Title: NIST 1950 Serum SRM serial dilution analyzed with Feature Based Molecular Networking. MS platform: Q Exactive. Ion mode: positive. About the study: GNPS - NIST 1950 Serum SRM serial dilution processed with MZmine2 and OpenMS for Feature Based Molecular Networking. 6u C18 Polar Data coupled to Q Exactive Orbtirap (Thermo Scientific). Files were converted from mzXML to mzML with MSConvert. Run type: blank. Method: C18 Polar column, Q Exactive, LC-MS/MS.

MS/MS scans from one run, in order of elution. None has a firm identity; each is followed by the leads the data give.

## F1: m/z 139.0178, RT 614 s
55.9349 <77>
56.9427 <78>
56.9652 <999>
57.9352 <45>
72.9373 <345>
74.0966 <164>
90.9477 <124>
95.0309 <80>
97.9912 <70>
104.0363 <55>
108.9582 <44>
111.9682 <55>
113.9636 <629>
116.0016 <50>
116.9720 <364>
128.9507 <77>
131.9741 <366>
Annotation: Likely inorganic or metal-containing ion. Confidence 0.80.

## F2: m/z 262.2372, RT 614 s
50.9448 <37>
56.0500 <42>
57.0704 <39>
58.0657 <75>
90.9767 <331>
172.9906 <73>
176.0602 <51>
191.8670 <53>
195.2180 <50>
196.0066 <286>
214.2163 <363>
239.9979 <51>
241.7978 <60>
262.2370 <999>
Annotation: Best ion formula, uncertain: C14H32NO3+.

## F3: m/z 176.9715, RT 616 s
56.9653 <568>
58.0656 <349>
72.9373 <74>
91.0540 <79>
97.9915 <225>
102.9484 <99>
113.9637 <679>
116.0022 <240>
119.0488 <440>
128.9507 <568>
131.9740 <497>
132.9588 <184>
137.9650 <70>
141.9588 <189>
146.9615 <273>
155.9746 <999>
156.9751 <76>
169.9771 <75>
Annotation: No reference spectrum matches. No confident formula. Mass differences fit CH2O to 146.9615.

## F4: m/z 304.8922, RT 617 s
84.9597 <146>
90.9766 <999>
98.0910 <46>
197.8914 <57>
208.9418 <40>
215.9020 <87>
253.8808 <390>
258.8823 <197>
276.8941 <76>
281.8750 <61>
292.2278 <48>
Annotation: Likely inorganic or metal-containing ion. Confidence 0.80.

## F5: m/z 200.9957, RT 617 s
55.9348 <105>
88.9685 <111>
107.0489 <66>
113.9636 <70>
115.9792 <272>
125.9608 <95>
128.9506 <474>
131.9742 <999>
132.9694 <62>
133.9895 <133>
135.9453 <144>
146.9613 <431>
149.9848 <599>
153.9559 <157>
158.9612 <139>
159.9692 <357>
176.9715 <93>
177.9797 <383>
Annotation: Likely inorganic or metal-containing ion. Confidence 0.80.

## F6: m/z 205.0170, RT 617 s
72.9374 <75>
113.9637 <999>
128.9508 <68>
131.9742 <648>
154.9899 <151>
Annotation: Likely inorganic or metal-containing ion. Confidence 0.80.

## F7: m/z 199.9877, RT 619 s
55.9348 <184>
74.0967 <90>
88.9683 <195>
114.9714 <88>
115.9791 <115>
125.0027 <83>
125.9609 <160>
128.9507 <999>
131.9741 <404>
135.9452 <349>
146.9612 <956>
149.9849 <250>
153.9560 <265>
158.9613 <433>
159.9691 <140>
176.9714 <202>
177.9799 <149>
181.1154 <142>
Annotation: Likely inorganic or metal-containing ion. Confidence 0.80.

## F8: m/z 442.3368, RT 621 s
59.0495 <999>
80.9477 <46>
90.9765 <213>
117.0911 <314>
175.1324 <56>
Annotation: Likely PPG (7), CC(O)COC(C)COC(C)COC(C)COC(C)COC(C)COC(C)CO or a close isomer (C21H44O8, [M+NH4]+). Likely class: Organooxygen compounds. Confidence 0.90.
Ranked candidates for C21H44O8 [M+NH4]+: PPG (7), CC(O)COC(C)COC(C)COC(C)COC(C)COC(C)COC(C)CO: 33%; CC(O)COCC(C)OCC(C)OCC(C)OCC(C)OCC(C)OCC(C)O: 6%; none of these: 61%
Annotated peaks: 59.0495 = C3H7O+; 117.0911 = C6H13O2+; 175.1324 = C9H19O3+

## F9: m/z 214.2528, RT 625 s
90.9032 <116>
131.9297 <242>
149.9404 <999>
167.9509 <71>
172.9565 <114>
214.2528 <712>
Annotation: Best ion formula, uncertain: C14H32N+. Some main peaks are unassigned, so the spectrum may be mixed.

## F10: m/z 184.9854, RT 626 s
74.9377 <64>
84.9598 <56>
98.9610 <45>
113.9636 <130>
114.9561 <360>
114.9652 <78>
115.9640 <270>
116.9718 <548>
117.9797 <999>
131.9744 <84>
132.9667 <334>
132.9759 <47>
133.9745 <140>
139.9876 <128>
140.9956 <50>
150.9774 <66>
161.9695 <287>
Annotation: Likely inorganic or metal-containing ion. Confidence 0.80.

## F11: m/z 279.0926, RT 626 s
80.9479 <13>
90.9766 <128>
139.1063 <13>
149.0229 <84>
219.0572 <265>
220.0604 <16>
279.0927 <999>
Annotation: Best ion formula, uncertain: C18H16OP+. The call may need more than this one scan.

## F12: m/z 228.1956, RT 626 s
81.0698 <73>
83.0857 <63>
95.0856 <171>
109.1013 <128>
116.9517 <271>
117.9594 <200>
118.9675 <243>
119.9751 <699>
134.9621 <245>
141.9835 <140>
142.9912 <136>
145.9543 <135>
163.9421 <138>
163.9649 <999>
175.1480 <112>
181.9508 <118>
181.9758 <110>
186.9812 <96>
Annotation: Best ion formula, uncertain: C13H26NO2+. Some main peaks are unassigned, so the spectrum may be mixed.

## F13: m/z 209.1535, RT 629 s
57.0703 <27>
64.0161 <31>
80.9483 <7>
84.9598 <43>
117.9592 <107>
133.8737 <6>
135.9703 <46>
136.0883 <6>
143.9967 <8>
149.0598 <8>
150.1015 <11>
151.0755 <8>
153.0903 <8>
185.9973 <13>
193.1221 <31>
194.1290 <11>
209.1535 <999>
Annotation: Best ion formula, uncertain: C13H21O2+. The call may need more than this one scan.

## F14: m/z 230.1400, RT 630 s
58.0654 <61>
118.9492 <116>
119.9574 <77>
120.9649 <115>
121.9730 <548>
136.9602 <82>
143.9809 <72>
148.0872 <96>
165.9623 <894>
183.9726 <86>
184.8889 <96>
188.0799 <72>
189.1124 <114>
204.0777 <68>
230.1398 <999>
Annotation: Best ion formula, uncertain: C12H16N5+. The call may need more than this one scan.

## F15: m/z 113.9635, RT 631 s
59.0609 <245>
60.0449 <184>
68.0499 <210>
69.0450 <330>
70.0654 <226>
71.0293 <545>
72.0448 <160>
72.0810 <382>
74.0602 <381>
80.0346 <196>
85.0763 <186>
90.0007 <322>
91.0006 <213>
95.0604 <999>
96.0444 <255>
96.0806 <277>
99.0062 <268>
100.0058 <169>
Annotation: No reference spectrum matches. No confident formula.

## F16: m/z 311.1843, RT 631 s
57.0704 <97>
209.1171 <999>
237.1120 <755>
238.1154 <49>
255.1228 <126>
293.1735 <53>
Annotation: Likely formula C17H26O5 ([M+H]+, ion C17H27O5+). Confidence 0.83.
Annotated peaks: 57.0704 = C4H9+; 209.1171 = C12H17O3+; 237.1120 = C13H17O4+ loss of C4H10O; 255.1228 = C13H19O5+ loss of C4H8; 293.1735 = C17H25O4+ loss of H2O

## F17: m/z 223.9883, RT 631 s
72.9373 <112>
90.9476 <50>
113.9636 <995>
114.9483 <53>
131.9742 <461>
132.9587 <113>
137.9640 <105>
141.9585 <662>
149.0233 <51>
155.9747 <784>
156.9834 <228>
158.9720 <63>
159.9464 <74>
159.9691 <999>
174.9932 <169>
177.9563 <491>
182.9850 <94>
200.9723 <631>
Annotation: Likely inorganic or metal-containing ion. Confidence 0.80.

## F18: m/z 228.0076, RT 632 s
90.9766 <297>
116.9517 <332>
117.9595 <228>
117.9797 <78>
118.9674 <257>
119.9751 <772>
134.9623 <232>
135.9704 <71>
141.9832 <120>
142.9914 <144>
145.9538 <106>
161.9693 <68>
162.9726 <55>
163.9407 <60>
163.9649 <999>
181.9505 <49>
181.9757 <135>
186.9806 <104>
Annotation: Likely inorganic or metal-containing ion. Confidence 0.80.

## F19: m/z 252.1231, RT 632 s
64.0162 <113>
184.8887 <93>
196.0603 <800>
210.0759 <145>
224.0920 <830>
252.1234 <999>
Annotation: Tentatively CCOC(=O)c1cc(C(=O)OCC)c(C)nc1C (C13H17NO4, [M+H]+). Likely class: Pyridines and derivatives. Confidence 0.54.
Ranked candidates for C13H17NO4 [M+H]+: CCOC(=O)c1cc(C(=O)OCC)c(C)nc1C: 54%; none of these: 46%
Annotated peaks: 196.0603 = C9H10NO4+ loss of C4H8; 210.0759 = C10H12NO4+ loss of C3H6; 224.0920 = C11H14NO4+ loss of C2H4; 252.1234 = C13H18NO4+ (precursor)

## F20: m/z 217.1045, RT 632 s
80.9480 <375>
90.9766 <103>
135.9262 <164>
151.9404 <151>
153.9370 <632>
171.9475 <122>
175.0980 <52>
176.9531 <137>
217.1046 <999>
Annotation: Likely inorganic or metal-containing ion. Confidence 0.80.

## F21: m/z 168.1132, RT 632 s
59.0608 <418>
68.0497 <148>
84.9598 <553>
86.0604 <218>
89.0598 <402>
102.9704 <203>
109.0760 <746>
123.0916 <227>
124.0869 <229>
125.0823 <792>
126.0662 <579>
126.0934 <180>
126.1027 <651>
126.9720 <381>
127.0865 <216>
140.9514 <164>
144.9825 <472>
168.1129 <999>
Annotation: Best ion formula, uncertain: C8H14N3O+. The call may need more than this one scan. Confidence 0.80.
Annotated peaks: 59.0608 = C2H7N2+; 68.0497 = C4H6N+; 86.0604 = C4H8NO+ loss of C4H6N2; 109.0760 = C6H9N2+ loss of C2H5NO; 123.0916 = C7H11N2+ loss of CH3NO; 124.0869 = C6H10N3+ loss of C2H4O; 126.0662 = C5H8N3O+ loss of C3H6; 126.1027 = C6H12N3+ loss of C2H2O; 127.0865 = C6H11N2O+ loss of C2H3N; 168.1129 = C8H14N3O+ (precursor)

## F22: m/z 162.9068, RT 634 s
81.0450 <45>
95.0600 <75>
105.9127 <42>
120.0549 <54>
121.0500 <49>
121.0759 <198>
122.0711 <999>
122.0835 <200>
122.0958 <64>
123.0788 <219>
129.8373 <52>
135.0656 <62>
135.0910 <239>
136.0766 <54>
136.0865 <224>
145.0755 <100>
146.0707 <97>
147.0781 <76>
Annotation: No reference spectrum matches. No confident formula.

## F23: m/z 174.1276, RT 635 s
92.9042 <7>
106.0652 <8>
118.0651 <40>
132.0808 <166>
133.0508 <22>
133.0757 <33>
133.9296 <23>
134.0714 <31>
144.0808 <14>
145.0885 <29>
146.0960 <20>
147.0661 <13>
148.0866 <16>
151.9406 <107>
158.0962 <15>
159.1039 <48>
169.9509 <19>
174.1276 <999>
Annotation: [M+H]+ of C12H15N, probably 2,2,4-Trimethyl-1,2-dihydroquinoline, CC1=CC(C)(C)Nc2ccccc21. Confidence 0.78.
Ranked candidates for C12H15N [M+H]+: 2,2,4-Trimethyl-1,2-dihydroquinoline, CC1=CC(C)(C)Nc2ccccc21: 78%; none of these: 22%
Annotated peaks: 106.0652 = C7H8N+ loss of C5H8; 118.0651 = C8H8N+ loss of C4H8; 132.0808 = C9H10N+ loss of C3H6; 144.0808 = C10H10N+ loss of C2H6; 145.0885 = C10H11N+•; 146.0960 = C10H12N+ loss of C2H4; 158.0962 = C11H12N+ loss of CH4; 159.1039 = C11H13N+•; 174.1276 = C12H16N+ (precursor)

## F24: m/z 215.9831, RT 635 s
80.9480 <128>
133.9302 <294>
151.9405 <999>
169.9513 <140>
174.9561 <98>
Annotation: Likely inorganic or metal-containing ion. Confidence 0.80.

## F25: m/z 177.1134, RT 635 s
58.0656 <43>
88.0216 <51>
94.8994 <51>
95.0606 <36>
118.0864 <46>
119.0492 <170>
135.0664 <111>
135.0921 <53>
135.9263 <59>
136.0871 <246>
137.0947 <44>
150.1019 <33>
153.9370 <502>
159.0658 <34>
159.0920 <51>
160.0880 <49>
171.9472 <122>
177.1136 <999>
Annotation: Best ion formula, uncertain: C9H13N4+. The call may need more than this one scan.
